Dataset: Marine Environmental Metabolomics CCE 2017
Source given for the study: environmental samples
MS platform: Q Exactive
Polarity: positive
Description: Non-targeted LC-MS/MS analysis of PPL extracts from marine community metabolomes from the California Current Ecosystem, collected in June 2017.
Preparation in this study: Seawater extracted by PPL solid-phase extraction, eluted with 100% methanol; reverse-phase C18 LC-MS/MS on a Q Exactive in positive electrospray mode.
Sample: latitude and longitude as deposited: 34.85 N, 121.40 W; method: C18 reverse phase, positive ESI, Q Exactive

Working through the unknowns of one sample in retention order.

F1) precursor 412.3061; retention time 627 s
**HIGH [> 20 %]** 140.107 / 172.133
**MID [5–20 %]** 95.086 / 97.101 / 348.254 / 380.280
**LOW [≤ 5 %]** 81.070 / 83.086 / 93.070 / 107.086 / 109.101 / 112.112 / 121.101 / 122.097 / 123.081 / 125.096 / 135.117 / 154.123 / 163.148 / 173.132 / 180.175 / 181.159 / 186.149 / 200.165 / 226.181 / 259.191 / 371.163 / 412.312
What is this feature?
Small ions: 172.133 C9H18NO2+, 140.107 C8H14NO+, 97.101 C7H13+, 95.086 C7H11+. Formula: undetermined. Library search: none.

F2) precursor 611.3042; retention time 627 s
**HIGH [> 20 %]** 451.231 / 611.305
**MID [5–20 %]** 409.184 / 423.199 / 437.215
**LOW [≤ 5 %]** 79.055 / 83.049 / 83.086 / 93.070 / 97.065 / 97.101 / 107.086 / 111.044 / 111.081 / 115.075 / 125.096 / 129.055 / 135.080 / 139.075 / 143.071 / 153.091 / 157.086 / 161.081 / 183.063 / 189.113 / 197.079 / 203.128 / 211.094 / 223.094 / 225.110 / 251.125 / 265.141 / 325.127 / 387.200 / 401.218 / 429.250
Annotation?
Small ions: 157.086 C8H13O3+, 143.071 C7H11O3+, 129.055 C6H9O3+, 125.096 C8H13O+, 115.075 C6H11O2+, 111.081 C7H11O+, 111.044 C6H7O2+, 107.086 C8H11+, 97.101 C7H13+, 83.086 C6H11+. Formula: undetermined. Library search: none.

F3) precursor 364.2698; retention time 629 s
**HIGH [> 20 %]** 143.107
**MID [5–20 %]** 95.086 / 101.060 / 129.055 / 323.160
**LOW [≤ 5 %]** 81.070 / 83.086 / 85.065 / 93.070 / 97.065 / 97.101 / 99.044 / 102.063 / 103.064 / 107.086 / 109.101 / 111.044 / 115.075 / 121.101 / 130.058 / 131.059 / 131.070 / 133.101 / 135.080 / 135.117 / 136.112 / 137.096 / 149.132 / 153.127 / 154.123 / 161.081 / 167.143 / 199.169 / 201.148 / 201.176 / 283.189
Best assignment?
Small ions: 143.107 C8H15O2+, 129.055 C6H9O3+, 101.060 C5H9O2+, 95.086 C7H11+. Formula: undetermined. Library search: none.

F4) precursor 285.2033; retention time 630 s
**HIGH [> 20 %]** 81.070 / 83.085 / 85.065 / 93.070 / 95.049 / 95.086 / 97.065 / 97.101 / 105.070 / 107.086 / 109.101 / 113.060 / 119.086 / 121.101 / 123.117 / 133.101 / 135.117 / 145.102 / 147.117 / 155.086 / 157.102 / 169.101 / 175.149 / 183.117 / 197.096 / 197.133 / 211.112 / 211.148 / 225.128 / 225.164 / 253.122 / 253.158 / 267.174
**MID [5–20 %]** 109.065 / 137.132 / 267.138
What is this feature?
Small ions: 85.065 C5H9O+, 83.085 C6H11+, 81.070 C6H9+. Formula: undetermined. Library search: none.

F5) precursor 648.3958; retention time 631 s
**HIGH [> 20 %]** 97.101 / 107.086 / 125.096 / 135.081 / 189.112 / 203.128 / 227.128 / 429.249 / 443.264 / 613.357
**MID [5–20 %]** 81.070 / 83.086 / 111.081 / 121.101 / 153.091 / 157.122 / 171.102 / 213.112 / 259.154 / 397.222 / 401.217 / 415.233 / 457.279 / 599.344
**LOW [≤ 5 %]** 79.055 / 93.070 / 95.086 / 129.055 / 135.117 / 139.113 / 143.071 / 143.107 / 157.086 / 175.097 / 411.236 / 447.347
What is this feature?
Small ions: 171.102 C9H15O3+, 157.122 C9H17O2+, 153.091 C9H13O2+, 135.081 C9H11O+, 125.096 C8H13O+, 121.101 C9H13+, 111.081 C7H11O+, 107.086 C8H11+, 97.101 C7H13+, 83.086 C6H11+, 81.070 C6H9+. Formula: undetermined. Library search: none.

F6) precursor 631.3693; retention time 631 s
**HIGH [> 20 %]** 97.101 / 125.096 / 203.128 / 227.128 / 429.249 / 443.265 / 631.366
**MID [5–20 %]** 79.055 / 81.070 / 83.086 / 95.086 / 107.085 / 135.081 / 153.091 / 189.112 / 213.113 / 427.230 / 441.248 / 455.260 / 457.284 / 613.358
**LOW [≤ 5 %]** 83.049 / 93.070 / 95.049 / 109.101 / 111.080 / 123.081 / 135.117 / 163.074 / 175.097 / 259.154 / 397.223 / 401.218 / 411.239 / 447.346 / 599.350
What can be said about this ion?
Small ions: 135.117 C10H15+, 135.081 C9H11O+, 125.096 C8H13O+, 123.081 C8H11O+, 111.080 C7H11O+, 109.101 C8H13+, 107.085 C8H11+, 97.101 C7H13+, 95.086 C7H11+, 95.049 C6H7O+, 93.070 C7H9+, 83.086 C6H11+, 83.049 C5H7O+, 81.070 C6H9+, 79.055 C6H7+. Formula: undetermined. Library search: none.

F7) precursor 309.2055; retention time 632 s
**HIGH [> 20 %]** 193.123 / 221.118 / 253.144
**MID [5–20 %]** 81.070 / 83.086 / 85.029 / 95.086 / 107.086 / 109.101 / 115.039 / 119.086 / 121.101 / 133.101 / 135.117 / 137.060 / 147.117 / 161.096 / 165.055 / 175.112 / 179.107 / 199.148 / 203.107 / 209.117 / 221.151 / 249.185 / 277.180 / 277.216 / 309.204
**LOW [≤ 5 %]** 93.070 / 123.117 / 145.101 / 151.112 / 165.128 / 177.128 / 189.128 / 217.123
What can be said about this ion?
Small ions: 147.117 C11H15+, 137.060 C8H9O2+, 135.117 C10H15+, 133.101 C10H13+, 121.101 C9H13+, 119.086 C9H11+, 115.039 C5H7O3+, 109.101 C8H13+, 107.086 C8H11+, 95.086 C7H11+, 85.029 C4H5O2+, 83.086 C6H11+, 81.070 C6H9+. Formula: undetermined. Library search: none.

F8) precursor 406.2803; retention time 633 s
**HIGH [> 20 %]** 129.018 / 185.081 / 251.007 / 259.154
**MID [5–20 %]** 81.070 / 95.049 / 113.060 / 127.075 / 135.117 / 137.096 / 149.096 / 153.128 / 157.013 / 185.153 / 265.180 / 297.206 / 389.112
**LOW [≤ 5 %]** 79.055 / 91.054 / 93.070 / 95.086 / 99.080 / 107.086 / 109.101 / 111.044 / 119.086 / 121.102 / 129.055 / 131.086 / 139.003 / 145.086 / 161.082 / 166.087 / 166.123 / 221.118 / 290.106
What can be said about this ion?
Small ions: 157.013 C6H5O5+, 153.128 C10H17O+, 149.096 C10H13O+, 137.096 C9H13O+, 135.117 C10H15+, 129.018 C5H5O4+, 127.075 C7H11O2+, 113.060 C6H9O2+, 95.049 C6H7O+, 81.070 C6H9+. Formula: undetermined. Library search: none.

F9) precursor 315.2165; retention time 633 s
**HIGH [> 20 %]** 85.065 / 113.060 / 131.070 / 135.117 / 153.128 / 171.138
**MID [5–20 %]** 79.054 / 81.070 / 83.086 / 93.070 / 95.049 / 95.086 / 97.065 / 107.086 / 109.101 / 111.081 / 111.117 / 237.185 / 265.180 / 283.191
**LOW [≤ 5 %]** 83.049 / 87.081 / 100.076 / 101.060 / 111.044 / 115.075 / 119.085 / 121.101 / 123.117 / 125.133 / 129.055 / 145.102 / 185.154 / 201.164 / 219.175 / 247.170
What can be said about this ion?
Small ions: 171.138 C10H19O2+, 153.128 C10H17O+, 135.117 C10H15+, 131.070 C6H11O3+, 113.060 C6H9O2+, 111.117 C8H15+, 111.081 C7H11O+, 109.101 C8H13+, 107.086 C8H11+, 97.065 C6H9O+, 95.086 C7H11+, 95.049 C6H7O+, 93.070 C7H9+, 85.065 C5H9O+, 83.086 C6H11+, 81.070 C6H9+, 79.054 C6H7+. Formula: undetermined. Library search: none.

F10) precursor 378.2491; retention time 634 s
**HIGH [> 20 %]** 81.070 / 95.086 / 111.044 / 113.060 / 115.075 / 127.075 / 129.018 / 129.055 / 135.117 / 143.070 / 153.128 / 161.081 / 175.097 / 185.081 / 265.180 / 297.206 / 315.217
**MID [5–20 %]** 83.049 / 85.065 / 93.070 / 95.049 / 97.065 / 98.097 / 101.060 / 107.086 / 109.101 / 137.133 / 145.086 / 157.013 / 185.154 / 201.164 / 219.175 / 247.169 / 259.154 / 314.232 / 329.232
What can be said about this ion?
Small ions: 161.081 C7H13O4+, 157.013 C6H5O5+, 153.128 C10H17O+, 145.086 C7H13O3+, 143.070 C7H11O3+, 137.133 C10H17+, 135.117 C10H15+, 129.055 C6H9O3+, 129.018 C5H5O4+, 127.075 C7H11O2+, 115.075 C6H11O2+, 113.060 C6H9O2+, 111.044 C6H7O2+, 109.101 C8H13+, 107.086 C8H11+, 101.060 C5H9O2+, 98.097 C6H12N+, 97.065 C6H9O+, 95.086 C7H11+, 95.049 C6H7O+, 93.070 C7H9+, 85.065 C5H9O+, 83.049 C5H7O+, 81.070 C6H9+. Formula: undetermined. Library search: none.

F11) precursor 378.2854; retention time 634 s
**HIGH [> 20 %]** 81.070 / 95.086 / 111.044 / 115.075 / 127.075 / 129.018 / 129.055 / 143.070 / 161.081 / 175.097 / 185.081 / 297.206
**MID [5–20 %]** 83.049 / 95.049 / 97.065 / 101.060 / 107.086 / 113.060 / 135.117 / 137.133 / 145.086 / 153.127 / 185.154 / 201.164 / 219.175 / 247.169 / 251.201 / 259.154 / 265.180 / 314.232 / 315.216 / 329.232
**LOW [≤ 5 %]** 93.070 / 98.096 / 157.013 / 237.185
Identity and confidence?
Small ions: 161.081 C7H13O4+, 153.127 C10H17O+, 145.086 C7H13O3+, 143.070 C7H11O3+, 137.133 C10H17+, 135.117 C10H15+, 129.055 C6H9O3+, 129.018 C5H5O4+, 127.075 C7H11O2+, 115.075 C6H11O2+, 113.060 C6H9O2+, 111.044 C6H7O2+, 107.086 C8H11+, 101.060 C5H9O2+, 97.065 C6H9O+, 95.086 C7H11+, 95.049 C6H7O+, 83.049 C5H7O+, 81.070 C6H9+. Formula: undetermined. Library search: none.

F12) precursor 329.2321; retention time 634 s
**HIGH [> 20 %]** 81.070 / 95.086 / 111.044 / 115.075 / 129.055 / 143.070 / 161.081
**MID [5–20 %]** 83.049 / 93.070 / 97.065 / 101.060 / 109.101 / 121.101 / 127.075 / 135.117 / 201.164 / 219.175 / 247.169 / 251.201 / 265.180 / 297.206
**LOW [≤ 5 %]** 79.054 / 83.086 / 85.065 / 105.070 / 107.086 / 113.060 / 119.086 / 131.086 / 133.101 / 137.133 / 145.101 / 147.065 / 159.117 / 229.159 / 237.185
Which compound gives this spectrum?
Small ions: 161.081 C7H13O4+, 143.070 C7H11O3+, 135.117 C10H15+, 129.055 C6H9O3+, 127.075 C7H11O2+, 121.101 C9H13+, 115.075 C6H11O2+, 111.044 C6H7O2+, 109.101 C8H13+, 101.060 C5H9O2+, 97.065 C6H9O+, 95.086 C7H11+, 93.070 C7H9+, 83.049 C5H7O+, 81.070 C6H9+. Formula: undetermined. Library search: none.

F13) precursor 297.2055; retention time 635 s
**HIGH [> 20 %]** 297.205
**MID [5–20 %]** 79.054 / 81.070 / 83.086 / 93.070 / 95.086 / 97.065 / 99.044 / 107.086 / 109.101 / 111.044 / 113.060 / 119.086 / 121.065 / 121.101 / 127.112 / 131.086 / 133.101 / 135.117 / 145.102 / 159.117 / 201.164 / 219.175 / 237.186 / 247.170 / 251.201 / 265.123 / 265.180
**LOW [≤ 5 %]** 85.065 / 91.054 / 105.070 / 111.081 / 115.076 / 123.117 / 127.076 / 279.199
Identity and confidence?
Small ions: 135.117 C10H15+, 133.101 C10H13+, 127.112 C8H15O+, 127.076 C7H11O2+, 123.117 C9H15+, 121.101 C9H13+, 121.065 C8H9O+, 119.086 C9H11+, 115.076 C6H11O2+, 113.060 C6H9O2+, 111.081 C7H11O+, 111.044 C6H7O2+, 109.101 C8H13+, 107.086 C8H11+, 105.070 C8H9+, 99.044 C5H7O2+, 97.065 C6H9O+, 95.086 C7H11+, 93.070 C7H9+, 91.054 C7H7+, 85.065 C5H9O+, 83.086 C6H11+, 81.070 C6H9+, 79.054 C6H7+. Commonly read as 91.054 (benzyl or tropylium), though other structures fit. Formula: undetermined. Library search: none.

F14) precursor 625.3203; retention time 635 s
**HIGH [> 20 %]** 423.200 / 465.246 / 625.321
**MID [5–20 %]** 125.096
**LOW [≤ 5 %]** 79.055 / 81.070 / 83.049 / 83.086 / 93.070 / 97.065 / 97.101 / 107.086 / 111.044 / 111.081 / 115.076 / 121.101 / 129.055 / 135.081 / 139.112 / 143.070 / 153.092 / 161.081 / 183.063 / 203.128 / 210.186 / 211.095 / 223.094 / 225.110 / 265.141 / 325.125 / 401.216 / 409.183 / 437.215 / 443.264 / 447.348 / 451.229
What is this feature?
Small ions: 143.070 C7H11O3+, 135.081 C9H11O+, 129.055 C6H9O3+, 125.096 C8H13O+, 115.076 C6H11O2+, 111.044 C6H7O2+, 107.086 C8H11+, 97.101 C7H13+, 83.086 C6H11+. Formula: undetermined. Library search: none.

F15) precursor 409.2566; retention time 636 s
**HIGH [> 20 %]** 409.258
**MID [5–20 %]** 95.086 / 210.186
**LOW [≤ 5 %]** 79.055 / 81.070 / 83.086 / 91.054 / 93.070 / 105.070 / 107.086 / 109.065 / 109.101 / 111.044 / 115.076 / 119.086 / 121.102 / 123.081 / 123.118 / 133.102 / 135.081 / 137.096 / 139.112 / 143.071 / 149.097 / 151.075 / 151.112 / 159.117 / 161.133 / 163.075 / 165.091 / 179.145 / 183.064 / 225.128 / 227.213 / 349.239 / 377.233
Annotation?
Small ions: 161.133 C12H17+, 159.117 C12H15+, 151.112 C10H15O+, 143.071 C7H11O3+, 139.112 C9H15O+, 137.096 C9H13O+, 135.081 C9H11O+, 133.102 C10H13+, 123.118 C9H15+, 123.081 C8H11O+, 121.102 C9H13+, 119.086 C9H11+, 115.076 C6H11O2+, 111.044 C6H7O2+, 109.101 C8H13+, 109.065 C7H9O+, 107.086 C8H11+, 105.070 C8H9+, 95.086 C7H11+, 93.070 C7H9+, 91.054 C7H7+, 83.086 C6H11+, 81.070 C6H9+, 79.055 C6H7+. Formula: undetermined. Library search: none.

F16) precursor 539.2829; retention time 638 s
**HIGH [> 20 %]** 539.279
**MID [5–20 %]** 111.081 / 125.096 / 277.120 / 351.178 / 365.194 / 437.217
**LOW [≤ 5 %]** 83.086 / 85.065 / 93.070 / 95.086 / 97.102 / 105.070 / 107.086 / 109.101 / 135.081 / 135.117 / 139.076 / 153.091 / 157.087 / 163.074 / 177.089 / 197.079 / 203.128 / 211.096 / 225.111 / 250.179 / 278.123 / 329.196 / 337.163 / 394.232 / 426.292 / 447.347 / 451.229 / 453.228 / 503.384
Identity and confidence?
Small ions: 135.117 C10H15+, 135.081 C9H11O+, 125.096 C8H13O+, 111.081 C7H11O+, 109.101 C8H13+, 107.086 C8H11+, 105.070 C8H9+, 97.102 C7H13+, 95.086 C7H11+, 93.070 C7H9+, 85.065 C5H9O+, 83.086 C6H11+. Formula: undetermined. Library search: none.
